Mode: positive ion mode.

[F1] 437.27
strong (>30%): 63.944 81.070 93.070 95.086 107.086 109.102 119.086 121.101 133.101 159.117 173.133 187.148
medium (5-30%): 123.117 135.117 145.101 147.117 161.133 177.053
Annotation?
Low-mass fragments fit 173.133 C13H17+, 161.133 C12H17+, 159.117 C12H15+, 123.117 C9H15+, 119.086 C9H11+, 109.102 C8H13+, 107.086 C8H11+, 95.086 C7H11+, 93.070 C7H9+, 81.070 C6H9+. RT = 455 s

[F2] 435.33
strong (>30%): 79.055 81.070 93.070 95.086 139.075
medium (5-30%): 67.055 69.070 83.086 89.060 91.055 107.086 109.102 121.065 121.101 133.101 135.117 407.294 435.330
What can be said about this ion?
Low-mass fragments fit 121.065 C8H9O+, 109.102 C8H13+, 107.086 C8H11+, 95.086 C7H11+, 93.070 C7H9+, 91.055 C7H7+, 89.060 C4H9O2+, 83.086 C6H11+, 81.070 C6H9+, 79.055 C6H7+, 69.070 C5H9+, 67.055 C5H7+. Often a marker: 91.055 (benzyl or tropylium), 89.060 (polyethylene glycol unit); isomers are possible. RT = 455 s

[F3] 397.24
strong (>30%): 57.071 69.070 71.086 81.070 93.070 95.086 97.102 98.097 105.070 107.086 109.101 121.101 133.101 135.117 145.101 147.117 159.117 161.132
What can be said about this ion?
Low-mass fragments fit 161.132 C12H17+, 159.117 C12H15+, 109.101 C8H13+, 107.086 C8H11+, 105.070 C8H9+, 98.097 C6H12N+, 97.102 C7H13+, 95.086 C7H11+, 93.070 C7H9+, 81.070 C6H9+, 71.086 C5H11+, 69.070 C5H9+, 57.071 C4H9+. RT = 457 s

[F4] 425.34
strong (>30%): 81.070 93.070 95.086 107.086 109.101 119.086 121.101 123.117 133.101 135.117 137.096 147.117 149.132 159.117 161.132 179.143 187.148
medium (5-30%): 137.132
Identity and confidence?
Low-mass fragments fit 161.132 C12H17+, 159.117 C12H15+, 149.132 C11H17+, 137.132 C10H17+, 137.096 C9H13O+, 123.117 C9H15+, 119.086 C9H11+, 109.101 C8H13+, 107.086 C8H11+, 95.086 C7H11+, 93.070 C7H9+, 81.070 C6H9+. RT = 457 s

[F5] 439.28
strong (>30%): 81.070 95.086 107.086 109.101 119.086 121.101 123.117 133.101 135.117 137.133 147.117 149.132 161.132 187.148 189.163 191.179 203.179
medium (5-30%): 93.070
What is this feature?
Low-mass fragments fit 161.132 C12H17+, 149.132 C11H17+, 137.133 C10H17+, 123.117 C9H15+, 119.086 C9H11+, 109.101 C8H13+, 107.086 C8H11+, 95.086 C7H11+, 93.070 C7H9+, 81.070 C6H9+. RT = 458 s

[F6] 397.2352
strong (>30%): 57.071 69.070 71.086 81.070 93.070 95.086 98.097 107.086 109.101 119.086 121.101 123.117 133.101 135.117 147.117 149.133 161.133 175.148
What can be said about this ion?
Low-mass fragments fit 161.133 C12H17+, 149.133 C11H17+, 123.117 C9H15+, 119.086 C9H11+, 109.101 C8H13+, 107.086 C8H11+, 98.097 C6H12N+, 95.086 C7H11+, 93.070 C7H9+, 81.070 C6H9+, 71.086 C5H11+, 69.070 C5H9+, 57.071 C4H9+. RT = 461 s

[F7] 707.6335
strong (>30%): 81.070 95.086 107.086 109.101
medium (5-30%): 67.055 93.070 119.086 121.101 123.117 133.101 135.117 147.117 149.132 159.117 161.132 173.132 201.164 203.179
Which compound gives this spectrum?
Low-mass fragments fit 173.132 C13H17+, 161.132 C12H17+, 159.117 C12H15+, 149.132 C11H17+, 123.117 C9H15+, 119.086 C9H11+, 109.101 C8H13+, 107.086 C8H11+, 95.086 C7H11+, 93.070 C7H9+, 81.070 C6H9+, 67.055 C5H7+. RT = 462 s

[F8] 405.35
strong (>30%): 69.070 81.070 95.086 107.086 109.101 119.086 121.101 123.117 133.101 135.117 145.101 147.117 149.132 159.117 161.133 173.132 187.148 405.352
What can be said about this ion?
Low-mass fragments fit 173.132 C13H17+, 161.133 C12H17+, 159.117 C12H15+, 149.132 C11H17+, 123.117 C9H15+, 119.086 C9H11+, 109.101 C8H13+, 107.086 C8H11+, 95.086 C7H11+, 81.070 C6H9+, 69.070 C5H9+. RT = 462 s

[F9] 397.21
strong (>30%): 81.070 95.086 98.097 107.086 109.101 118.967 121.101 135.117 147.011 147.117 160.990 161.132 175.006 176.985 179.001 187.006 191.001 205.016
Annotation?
Low-mass fragments fit 161.132 C12H17+, 109.101 C8H13+, 107.086 C8H11+, 98.097 C6H12N+, 95.086 C7H11+, 81.070 C6H9+. RT = 465 s

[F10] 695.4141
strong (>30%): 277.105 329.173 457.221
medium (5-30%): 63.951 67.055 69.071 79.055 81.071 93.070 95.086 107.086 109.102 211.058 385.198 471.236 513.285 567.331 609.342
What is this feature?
Low-mass fragments fit 109.102 C8H13+, 107.086 C8H11+, 95.086 C7H11+, 93.070 C7H9+, 81.071 C6H9+, 79.055 C6H7+, 69.071 C5H9+, 67.055 C5H7+. RT = 465 s

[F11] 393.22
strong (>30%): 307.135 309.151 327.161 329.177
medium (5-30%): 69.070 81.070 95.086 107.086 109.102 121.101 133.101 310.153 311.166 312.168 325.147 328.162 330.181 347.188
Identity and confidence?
Low-mass fragments fit 109.102 C8H13+, 107.086 C8H11+, 95.086 C7H11+, 81.070 C6H9+, 69.070 C5H9+. RT = 465 s

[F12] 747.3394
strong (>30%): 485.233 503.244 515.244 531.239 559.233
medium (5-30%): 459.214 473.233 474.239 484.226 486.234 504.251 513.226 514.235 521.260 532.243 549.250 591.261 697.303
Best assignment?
Unknown. RT = 466 s

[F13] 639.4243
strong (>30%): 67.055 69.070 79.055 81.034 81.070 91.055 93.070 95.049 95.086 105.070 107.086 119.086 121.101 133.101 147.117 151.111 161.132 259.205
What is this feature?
Low-mass fragments fit 161.132 C12H17+, 119.086 C9H11+, 107.086 C8H11+, 105.070 C8H9+, 95.086 C7H11+, 95.049 C6H7O+, 93.070 C7H9+, 91.055 C7H7+, 81.070 C6H9+, 81.034 C5H5O+, 79.055 C6H7+, 69.070 C5H9+, 67.055 C5H7+. Often a marker: 91.055 (benzyl or tropylium); isomers are possible. RT = 467 s

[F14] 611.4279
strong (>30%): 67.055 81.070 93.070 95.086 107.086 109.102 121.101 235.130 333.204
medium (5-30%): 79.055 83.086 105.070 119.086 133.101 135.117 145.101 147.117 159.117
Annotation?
Low-mass fragments fit 159.117 C12H15+, 119.086 C9H11+, 109.102 C8H13+, 107.086 C8H11+, 105.070 C8H9+, 95.086 C7H11+, 93.070 C7H9+, 83.086 C6H11+, 81.070 C6H9+, 79.055 C6H7+, 67.055 C5H7+. RT = 467 s

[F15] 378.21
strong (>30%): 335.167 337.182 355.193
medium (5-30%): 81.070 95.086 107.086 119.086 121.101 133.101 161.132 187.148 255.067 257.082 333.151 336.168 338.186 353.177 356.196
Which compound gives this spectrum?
Low-mass fragments fit 161.132 C12H17+, 119.086 C9H11+, 107.086 C8H11+, 95.086 C7H11+, 81.070 C6H9+. RT = 469 s

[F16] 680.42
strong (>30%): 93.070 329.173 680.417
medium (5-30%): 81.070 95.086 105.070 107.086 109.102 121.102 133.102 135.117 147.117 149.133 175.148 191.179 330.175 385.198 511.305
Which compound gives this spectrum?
Low-mass fragments fit 149.133 C11H17+, 109.102 C8H13+, 107.086 C8H11+, 105.070 C8H9+, 95.086 C7H11+, 93.070 C7H9+, 81.070 C6H9+. RT = 470 s

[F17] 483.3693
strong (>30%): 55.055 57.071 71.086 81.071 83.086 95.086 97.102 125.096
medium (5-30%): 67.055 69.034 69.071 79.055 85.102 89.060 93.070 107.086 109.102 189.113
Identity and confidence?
Low-mass fragments fit 125.096 C8H13O+, 109.102 C8H13+, 107.086 C8H11+, 97.102 C7H13+, 95.086 C7H11+, 93.070 C7H9+, 89.060 C4H9O2+, 85.102 C6H13+, 83.086 C6H11+, 81.071 C6H9+, 79.055 C6H7+, 71.086 C5H11+, 69.071 C5H9+, 69.034 C4H5O+, 67.055 C5H7+, 57.071 C4H9+, 55.055 C4H7+. RT = 472 s

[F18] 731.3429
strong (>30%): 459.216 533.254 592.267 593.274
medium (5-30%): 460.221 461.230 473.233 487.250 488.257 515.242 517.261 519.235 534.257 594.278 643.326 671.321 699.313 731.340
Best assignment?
Unknown. RT = 473 s

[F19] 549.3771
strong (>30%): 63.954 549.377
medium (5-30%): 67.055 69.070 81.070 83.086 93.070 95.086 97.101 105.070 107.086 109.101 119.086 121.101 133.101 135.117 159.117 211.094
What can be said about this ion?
Low-mass fragments fit 159.117 C12H15+, 119.086 C9H11+, 109.101 C8H13+, 107.086 C8H11+, 105.070 C8H9+, 97.101 C7H13+, 95.086 C7H11+, 93.070 C7H9+, 83.086 C6H11+, 81.070 C6H9+, 69.070 C5H9+, 67.055 C5H7+. RT = 476 s

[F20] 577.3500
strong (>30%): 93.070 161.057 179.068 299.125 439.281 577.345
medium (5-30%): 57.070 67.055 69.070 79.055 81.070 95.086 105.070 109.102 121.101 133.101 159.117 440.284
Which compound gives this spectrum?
Low-mass fragments fit 159.117 C12H15+, 109.102 C8H13+, 105.070 C8H9+, 95.086 C7H11+, 93.070 C7H9+, 81.070 C6H9+, 79.055 C6H7+, 69.070 C5H9+, 67.055 C5H7+, 57.070 C4H9+. RT = 477 s

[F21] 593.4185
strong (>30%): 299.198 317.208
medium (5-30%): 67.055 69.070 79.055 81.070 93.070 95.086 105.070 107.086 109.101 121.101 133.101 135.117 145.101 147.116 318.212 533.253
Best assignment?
Low-mass fragments fit 109.101 C8H13+, 107.086 C8H11+, 105.070 C8H9+, 95.086 C7H11+, 93.070 C7H9+, 81.070 C6H9+, 79.055 C6H7+, 69.070 C5H9+, 67.055 C5H7+. RT = 478 s

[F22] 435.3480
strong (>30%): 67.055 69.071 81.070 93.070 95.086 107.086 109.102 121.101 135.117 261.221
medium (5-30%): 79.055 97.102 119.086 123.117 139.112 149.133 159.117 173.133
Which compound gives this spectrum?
Low-mass fragments fit 173.133 C13H17+, 159.117 C12H15+, 149.133 C11H17+, 139.112 C9H15O+, 123.117 C9H15+, 119.086 C9H11+, 109.102 C8H13+, 107.086 C8H11+, 97.102 C7H13+, 95.086 C7H11+, 93.070 C7H9+, 81.070 C6H9+, 79.055 C6H7+, 69.071 C5H9+, 67.055 C5H7+. RT = 479 s

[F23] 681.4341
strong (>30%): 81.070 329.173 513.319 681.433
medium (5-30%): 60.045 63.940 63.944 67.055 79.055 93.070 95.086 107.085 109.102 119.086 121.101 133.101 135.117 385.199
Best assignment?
Low-mass fragments fit 119.086 C9H11+, 109.102 C8H13+, 107.085 C8H11+, 95.086 C7H11+, 93.070 C7H9+, 81.070 C6H9+, 79.055 C6H7+, 67.055 C5H7+, 60.045 C2H6NO+. RT = 480 s

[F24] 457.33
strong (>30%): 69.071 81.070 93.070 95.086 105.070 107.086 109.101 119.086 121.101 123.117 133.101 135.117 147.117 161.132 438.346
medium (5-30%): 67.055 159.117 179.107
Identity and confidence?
Low-mass fragments fit 161.132 C12H17+, 159.117 C12H15+, 123.117 C9H15+, 119.086 C9H11+, 109.101 C8H13+, 107.086 C8H11+, 105.070 C8H9+, 95.086 C7H11+, 93.070 C7H9+, 81.070 C6H9+, 69.071 C5H9+, 67.055 C5H7+. RT = 480 s

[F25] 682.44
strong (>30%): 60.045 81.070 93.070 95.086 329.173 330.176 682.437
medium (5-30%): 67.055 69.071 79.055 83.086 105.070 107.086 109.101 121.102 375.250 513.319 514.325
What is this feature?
Low-mass fragments fit 109.101 C8H13+, 107.086 C8H11+, 105.070 C8H9+, 95.086 C7H11+, 93.070 C7H9+, 83.086 C6H11+, 81.070 C6H9+, 79.055 C6H7+, 69.071 C5H9+, 67.055 C5H7+, 60.045 C2H6NO+. RT = 481 s

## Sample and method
Source: Euphorbiaceae
Mass spectrometer: Q-Exactive Plus
Preparation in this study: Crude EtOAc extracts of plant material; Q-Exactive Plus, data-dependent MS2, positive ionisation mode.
Extract: ethyl acetate
Method: Q-Exactive Plus, ddMS2, positive mode
Material: plant crude extract
Setting: New Caledonia
Title: New Caledonian Euphorbiaceae part1
MassIVE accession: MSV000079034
